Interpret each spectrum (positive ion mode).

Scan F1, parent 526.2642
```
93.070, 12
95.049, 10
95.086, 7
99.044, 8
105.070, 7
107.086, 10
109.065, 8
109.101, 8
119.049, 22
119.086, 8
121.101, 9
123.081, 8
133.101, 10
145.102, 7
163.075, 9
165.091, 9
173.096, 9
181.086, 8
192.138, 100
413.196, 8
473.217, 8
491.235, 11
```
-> Best ion formula, uncertain: C26H40NO10+. Estimated probability 0.82. RT = 7.9 min.
Peak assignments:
  93.070 = C7H9+
  95.049 = C6H7O+
  95.086 = C7H11+
  99.044 = C5H7O2+
  105.070 = C8H9+
  107.086 = C8H11+
  109.065 = C7H9O+
  109.101 = C8H13+
  119.049 = C8H7O+
  119.086 = C9H11+
  121.101 = C9H13+
  123.081 = C8H11O+
  133.101 = C10H13+
  145.102 = C11H13+
  163.075 = C10H11O2+
  165.091 = C10H13O2+
  173.096 = C12H13O+
  181.086 = C10H13O3+
  192.138 = C12H18NO+
  413.196 = C24H29O6+
  473.217 = C26H33O8+ loss of 2 H2O + NH3

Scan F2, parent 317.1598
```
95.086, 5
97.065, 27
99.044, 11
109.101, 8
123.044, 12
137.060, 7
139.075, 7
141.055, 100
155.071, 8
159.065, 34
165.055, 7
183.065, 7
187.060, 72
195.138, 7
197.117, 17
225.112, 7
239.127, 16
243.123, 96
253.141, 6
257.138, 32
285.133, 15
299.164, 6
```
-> C15H25O7+; most likely C15H24O7 as [M+H]+. No structure assigned. Estimated probability 0.90. RT = 7.9 min.
Peak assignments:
  95.086 = C7H11+
  97.065 = C6H9O+
  99.044 = C5H7O2+
  109.101 = C8H13+
  123.044 = C7H7O2+
  137.060 = C8H9O2+
  139.075 = C8H11O2+
  141.055 = C7H9O3+
  155.071 = C8H11O3+
  159.065 = C7H11O4+
  165.055 = C9H9O3+
  183.065 = C9H11O4+
  187.060 = C8H11O5+
  195.138 = C12H19O2+
  197.117 = C11H17O3+
  225.112 = C12H17O4+ loss of C3H8O3
  243.123 = C12H19O5+ loss of C3H6O2
  257.138 = C13H21O5+ loss of C2H4O2
  285.133 = C14H21O6+ loss of CH4O

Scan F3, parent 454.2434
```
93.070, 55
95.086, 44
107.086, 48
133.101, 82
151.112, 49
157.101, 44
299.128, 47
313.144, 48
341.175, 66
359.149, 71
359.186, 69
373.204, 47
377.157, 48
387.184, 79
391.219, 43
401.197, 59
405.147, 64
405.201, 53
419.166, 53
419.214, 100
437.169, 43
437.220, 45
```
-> C23H36NO8+; most likely C23H32O8 as [M+NH4]+. No structure assigned. Estimated probability 0.96. RT = 8.0 min.
Peak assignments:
  93.070 = C7H9+
  95.086 = C7H11+
  107.086 = C8H11+
  133.101 = C10H13+
  151.112 = C10H15O+
  157.101 = C12H13+
  341.175 = C21H25O4+
  359.149 = C20H23O6+ loss of C3H13NO2
  359.186 = C21H27O5+ loss of C2H9NO3
  401.197 = C23H29O6+ loss of 2 H2O + NH3

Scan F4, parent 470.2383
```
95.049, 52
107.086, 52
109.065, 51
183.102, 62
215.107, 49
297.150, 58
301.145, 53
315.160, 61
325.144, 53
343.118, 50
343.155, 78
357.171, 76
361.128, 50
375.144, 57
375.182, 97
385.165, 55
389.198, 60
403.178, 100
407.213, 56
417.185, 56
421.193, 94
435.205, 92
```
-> The ion is C23H36NO9+. RT = 8.0 min

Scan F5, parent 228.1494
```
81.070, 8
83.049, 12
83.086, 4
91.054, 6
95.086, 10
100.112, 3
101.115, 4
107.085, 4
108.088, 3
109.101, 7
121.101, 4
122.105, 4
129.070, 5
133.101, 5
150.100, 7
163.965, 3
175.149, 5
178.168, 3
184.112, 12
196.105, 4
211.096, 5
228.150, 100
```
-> Best ion formula, uncertain: C14H18N3+. RT = 8.0 min

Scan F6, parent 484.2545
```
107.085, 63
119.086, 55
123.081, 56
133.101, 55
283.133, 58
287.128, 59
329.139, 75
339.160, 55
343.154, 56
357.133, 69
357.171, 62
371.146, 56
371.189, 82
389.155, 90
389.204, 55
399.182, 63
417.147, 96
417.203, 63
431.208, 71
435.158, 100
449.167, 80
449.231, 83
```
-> The ion is C24H38NO9+. This scan alone may not settle the call. RT = 7.8 min

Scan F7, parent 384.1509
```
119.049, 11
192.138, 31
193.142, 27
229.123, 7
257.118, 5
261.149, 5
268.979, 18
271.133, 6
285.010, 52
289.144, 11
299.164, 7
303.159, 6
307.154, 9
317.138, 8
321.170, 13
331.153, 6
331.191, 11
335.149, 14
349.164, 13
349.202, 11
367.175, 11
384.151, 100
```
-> Reads as siloxane background ion. This scan alone may not settle the call. Estimated probability 0.93. RT = 8.1 min

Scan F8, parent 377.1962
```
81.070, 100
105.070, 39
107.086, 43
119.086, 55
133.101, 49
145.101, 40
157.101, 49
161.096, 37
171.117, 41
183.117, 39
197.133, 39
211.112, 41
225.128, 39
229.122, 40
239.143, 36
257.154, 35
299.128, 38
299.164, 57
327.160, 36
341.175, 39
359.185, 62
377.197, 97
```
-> The ion is C21H29O6+. This scan alone may not settle the call. Estimated probability 0.98. RT = 7.9 min.
Peak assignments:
  81.070 = C6H9+
  105.070 = C8H9+
  107.086 = C8H11+
  119.086 = C9H11+
  133.101 = C10H13+
  145.101 = C11H13+
  157.101 = C12H13+
  161.096 = C11H13O+
  171.117 = C13H15+
  183.117 = C14H15+
  197.133 = C15H17+
  211.112 = C15H15O+
  225.128 = C16H17O+
  229.122 = C15H17O2+
  239.143 = C17H19O+
  257.154 = C17H21O2+
  299.128 = C18H19O4+ loss of C3H10O2
  299.164 = C19H23O3+ loss of C2H6O3
  327.160 = C20H23O4+ loss of CH6O2
  341.175 = C21H25O4+ loss of 2 H2O
  359.185 = C21H27O5+ loss of H2O
  377.197 = C21H29O6+ precursor

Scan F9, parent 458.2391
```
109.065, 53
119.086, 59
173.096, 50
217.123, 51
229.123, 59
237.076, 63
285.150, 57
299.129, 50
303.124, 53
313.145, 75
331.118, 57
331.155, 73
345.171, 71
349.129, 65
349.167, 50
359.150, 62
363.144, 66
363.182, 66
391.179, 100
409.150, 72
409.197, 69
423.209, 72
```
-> The ion is C22H36NO9+. Estimated probability 0.99. RT = 8.0 min.
Peak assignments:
  109.065 = C7H9O+
  119.086 = C9H11+
  173.096 = C12H13O+
  217.123 = C14H17O2+
  229.123 = C15H17O2+
  237.076 = C12H13O5+
  331.155 = C19H23O5+
  345.171 = C20H25O5+
  359.150 = C20H23O6+ loss of C2H13NO3
  363.144 = C19H23O7+ loss of C3H13NO2

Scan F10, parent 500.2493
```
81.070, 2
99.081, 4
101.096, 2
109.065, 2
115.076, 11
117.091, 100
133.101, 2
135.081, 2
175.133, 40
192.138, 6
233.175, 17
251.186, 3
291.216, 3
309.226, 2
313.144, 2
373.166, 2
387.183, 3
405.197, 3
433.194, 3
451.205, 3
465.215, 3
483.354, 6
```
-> Best ion formula, uncertain: C24H38NO10+. This scan alone may not settle the call. Estimated probability 0.76. RT = 7.9 min.
Peak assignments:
  115.076 = C6H11O2+
  117.091 = C6H13O2+
  175.133 = C9H19O3+
  192.138 = C12H18NO+
  233.175 = C12H25O4+

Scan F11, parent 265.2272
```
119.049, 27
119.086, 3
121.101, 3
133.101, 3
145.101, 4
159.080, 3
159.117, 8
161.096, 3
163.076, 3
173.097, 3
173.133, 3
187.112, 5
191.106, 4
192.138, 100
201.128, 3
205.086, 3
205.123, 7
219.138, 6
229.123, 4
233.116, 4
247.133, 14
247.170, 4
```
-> Best ion formula, uncertain: C16H29N2O+. The call may need more than this one scan. Estimated probability 0.60. RT = 7.9 min.
Peak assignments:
  119.049 = C8H7O+
  192.138 = C12H18NO+ loss of C4H11N

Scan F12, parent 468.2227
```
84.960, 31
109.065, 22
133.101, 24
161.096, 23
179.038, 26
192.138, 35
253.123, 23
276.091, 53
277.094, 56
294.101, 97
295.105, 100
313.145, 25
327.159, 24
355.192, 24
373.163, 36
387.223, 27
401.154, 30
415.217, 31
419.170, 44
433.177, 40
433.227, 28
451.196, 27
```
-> The ion is C23H34NO9+. This scan alone may not settle the call. Estimated probability 0.98. RT = 7.9 min.
Peak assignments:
  109.065 = C7H9O+
  133.101 = C10H13+
  161.096 = C11H13O+
  192.138 = C12H18NO+
  253.123 = C17H17O2+
  295.105 = C14H17NO6+•
  327.159 = C20H23O4+
  419.170 = C22H27O8+ loss of CH7NO
  451.196 = C23H31O9+ loss of NH3

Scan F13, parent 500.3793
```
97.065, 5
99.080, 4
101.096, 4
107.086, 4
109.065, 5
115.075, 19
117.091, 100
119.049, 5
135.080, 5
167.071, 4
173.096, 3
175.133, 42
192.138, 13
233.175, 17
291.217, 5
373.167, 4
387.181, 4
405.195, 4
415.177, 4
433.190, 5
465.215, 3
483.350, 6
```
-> [M+NH4]+ of C24H50O9, probably PPG (8), CC(O)COC(C)COC(C)COC(C)COC(C)COC(C)COC(C)COC(C)CO. Likely class: Organooxygen compounds. Estimated probability 0.73. RT = 8.0 min.
Peak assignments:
  97.065 = C6H9O+
  109.065 = C7H9O+
  115.075 = C6H11O2+
  117.091 = C6H13O2+
  119.049 = C8H7O+
  135.080 = C9H11O+
  167.071 = C9H11O3+
  175.133 = C9H19O3+
  192.138 = C12H18NO+
  233.175 = C12H25O4+
Structure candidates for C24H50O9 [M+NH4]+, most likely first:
  PPG (8), CC(O)COC(C)COC(C)COC(C)COC(C)COC(C)COC(C)COC(C)CO (73%)
  OCCCOCCCOCCCOCCCOCCCOCCCOCCCOCCCO (5%)
  CC(O)COC(C)COC(C)COC(C)COCC(C)OCC(C)OCC(C)OCC(C)O (4%)
  other (18%)

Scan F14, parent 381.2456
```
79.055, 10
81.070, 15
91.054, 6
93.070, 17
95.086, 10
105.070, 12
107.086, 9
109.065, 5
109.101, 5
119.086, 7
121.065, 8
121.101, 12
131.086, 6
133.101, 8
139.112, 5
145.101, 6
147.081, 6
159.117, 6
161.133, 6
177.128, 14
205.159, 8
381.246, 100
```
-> Formula candidates: C22H37O3S+, score 0.40. Small ions: 161.133 C12H17+, 159.117 C12H15+, 145.101 C11H13+, 139.112 C9H15O+, 133.101 C10H13+, 131.086 C10H11+, 121.101 C9H13+, 121.065 C8H9O+, 119.086 C9H11+, 109.101 C8H13+, 109.065 C7H9O+, 107.086 C8H11+, 105.070 C8H9+, 95.086 C7H11+, 93.070 C7H9+, 91.054 C7H7+, 81.070 C6H9+, 79.055 C6H7+. Commonly read as 91.054 (benzyl or tropylium), though other structures fit. RT = 7.9 min

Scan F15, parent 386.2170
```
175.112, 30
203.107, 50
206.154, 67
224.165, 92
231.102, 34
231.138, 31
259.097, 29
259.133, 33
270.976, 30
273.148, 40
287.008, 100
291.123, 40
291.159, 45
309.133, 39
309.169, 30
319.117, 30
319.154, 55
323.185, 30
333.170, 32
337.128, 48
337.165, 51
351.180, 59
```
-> C19H32NO7+; most likely C19H31NO7 as [M+H]+. No structure assigned. Estimated probability 0.85. RT = 8.0 min.
Peak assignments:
  175.112 = C12H15O+
  203.107 = C13H15O2+
  206.154 = C13H20NO+
  224.165 = C13H22NO2+
  259.133 = C16H19O3+
  273.148 = C17H21O3+
  291.123 = C16H19O5+ loss of C3H13NO2
  291.159 = C17H23O4+ loss of C2H9NO3
  309.133 = C16H21O6+ loss of C3H11NO
  309.169 = C17H25O5+ loss of C2H7NO2
  319.154 = C18H23O5+ loss of CH9NO2
  323.185 = C18H27O5+ loss of CH5NO2
  333.170 = C19H25O5+ loss of 2 H2O + NH3
  337.165 = C18H25O6+ loss of CH7NO
  351.180 = C19H27O6+ loss of H2O + NH3

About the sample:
Source given for the study: environmental samples
MS platform: Q Exactive
Study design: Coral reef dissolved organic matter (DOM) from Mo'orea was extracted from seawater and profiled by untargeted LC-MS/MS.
Setting: coral reef, Mo'orea
Method: Q Exactive LC-MS/MS, PPL extract
Material: seawater DOM (PPL extract)
Dataset: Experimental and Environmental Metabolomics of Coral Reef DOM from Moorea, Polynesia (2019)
